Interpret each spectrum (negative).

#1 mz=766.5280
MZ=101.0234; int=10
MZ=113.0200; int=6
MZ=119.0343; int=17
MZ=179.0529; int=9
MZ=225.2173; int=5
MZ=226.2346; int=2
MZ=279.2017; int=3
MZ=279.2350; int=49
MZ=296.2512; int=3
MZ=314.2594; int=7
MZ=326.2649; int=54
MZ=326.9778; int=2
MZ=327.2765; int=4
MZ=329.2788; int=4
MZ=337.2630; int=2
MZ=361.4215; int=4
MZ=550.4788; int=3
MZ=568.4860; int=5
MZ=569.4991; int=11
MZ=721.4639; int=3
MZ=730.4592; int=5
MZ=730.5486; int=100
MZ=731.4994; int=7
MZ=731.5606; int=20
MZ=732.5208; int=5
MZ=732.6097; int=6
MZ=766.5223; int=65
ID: Probably HexCer 34:1;O4, C40H77NO10, as [M+Cl]-. This ion alone may not settle the call. Observed at 3.7 min. Collision energy 20.
Peak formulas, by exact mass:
101.0234: C4H5O3-
119.0343: C4H7O4-
314.2594: C19H37ClN-
568.4860: C35H67ClNO2-
730.5486: C40H76NO10- (loss of HCl)
766.5223: C40H77ClNO10- precursor

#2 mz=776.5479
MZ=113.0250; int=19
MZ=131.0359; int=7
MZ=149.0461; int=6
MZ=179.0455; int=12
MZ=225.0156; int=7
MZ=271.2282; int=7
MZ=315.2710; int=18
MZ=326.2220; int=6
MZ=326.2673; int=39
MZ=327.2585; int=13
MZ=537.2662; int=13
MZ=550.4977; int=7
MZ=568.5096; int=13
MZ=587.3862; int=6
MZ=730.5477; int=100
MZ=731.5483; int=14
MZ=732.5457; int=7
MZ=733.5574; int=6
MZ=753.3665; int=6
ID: Best ion formula, uncertain: C41H78NO12-. Observed at 3.7 min. Collision energy 20.
Peak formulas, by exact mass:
113.0250: C5H5O3-
131.0359: C5H7O4-
149.0461: C5H9O5-
271.2282: C16H31O3-
315.2710: C22H35O-
326.2673: C19H36NO3-
550.4977: C38H64NO-
568.5096: C38H66NO2-
730.5477: C40H76NO10- (loss of CH2O2)

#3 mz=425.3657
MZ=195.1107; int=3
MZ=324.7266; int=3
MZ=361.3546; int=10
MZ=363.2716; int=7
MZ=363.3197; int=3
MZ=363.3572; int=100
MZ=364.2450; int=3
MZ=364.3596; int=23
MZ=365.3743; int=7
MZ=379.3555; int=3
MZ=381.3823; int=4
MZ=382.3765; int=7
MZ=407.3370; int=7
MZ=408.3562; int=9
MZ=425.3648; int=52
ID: Composition C26H49O4-; not identified further. A better scan would help confirm this. Some main peaks are unassigned, so the spectrum may be mixed. Observed at 3.5 min. Collision energy 20.

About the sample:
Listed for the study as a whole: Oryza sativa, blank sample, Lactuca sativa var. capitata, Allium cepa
MS platform: Waters Xevo G2 Q-Tof
This injection: organism: Glehnia littoralis; tissue: leaf, stem
Study: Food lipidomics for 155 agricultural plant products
